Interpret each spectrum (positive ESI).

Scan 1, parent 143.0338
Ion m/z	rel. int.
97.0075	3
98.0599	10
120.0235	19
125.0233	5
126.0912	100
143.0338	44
Best ion formula, uncertain: C6H7O4+. This ion alone may not settle the call. Much of the strong signal is not assigned to this ion. RT 7.9 min.

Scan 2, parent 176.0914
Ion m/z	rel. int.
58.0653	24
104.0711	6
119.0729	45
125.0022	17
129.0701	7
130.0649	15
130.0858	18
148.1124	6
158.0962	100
C7H14NO4+; most likely C7H13NO4 as [M+H]+. No structure assigned. RT 7.9 min.

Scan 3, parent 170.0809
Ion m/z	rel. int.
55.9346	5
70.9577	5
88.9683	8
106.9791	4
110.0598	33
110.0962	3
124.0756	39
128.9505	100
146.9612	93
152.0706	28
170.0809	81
Composition C8H12NO3+; not identified further. RT 7.9 min.

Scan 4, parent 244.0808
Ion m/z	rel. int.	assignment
55.0181	13	C3H3O+
95.0487	5	C6H7O+
114.0660	100
127.0752	7	C7H11O2+
138.0549	24	C7H8NO2+
140.0340	4	C6H6NO3+
155.0703	9	C8H11O3+ (C2H3NO3 lost)
166.0493	18	C8H8NO3+ (C2H6O3 lost)
198.0757	47	C9H12NO4+ (CH2O2 lost)
212.0548	7	C9H10NO5+ (CH4O lost)
226.0703	20	C10H12NO5+ (H2O lost)
244.0813	4	C10H14NO6+ precursor
C10H14NO6+; most likely C10H13NO6 as [M+H]+. No structure assigned. (p = 0.71). RT 8.1 min.

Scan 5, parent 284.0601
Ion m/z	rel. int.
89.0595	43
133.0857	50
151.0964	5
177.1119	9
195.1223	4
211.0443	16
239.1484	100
Small ions: 89.0595 C4H9O2+. RT 8.1 min.

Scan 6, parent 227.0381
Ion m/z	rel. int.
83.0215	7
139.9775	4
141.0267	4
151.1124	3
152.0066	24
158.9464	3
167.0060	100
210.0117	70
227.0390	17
Neutral losses: NH3 to 210.0117, C2H5NO2 to 152.0066. Candidate ion formulas, none certain: C5H8N4NaO5+ 0.35. RT 8.1 min.

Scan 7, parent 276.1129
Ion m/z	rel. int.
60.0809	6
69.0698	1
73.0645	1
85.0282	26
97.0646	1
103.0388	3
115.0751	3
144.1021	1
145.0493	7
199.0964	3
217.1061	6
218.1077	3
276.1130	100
Small ions: 97.0646 C6H9O+, 73.0645 C4H9O+, 69.0698 C5H9+, 60.0809 C3H10N+. RT 8.1 min.

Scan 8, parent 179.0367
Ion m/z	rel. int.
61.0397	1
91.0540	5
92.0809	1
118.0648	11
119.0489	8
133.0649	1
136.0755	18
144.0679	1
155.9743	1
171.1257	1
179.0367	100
Small ions: 118.0648 C8H8N+, 91.0540 C7H7+. RT 8.1 min.

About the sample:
Sample origin: Homo sapiens
Sample: material: cord serum; method: LC-MS/MS positive, data-dependent MS2 setting IE2
Dataset: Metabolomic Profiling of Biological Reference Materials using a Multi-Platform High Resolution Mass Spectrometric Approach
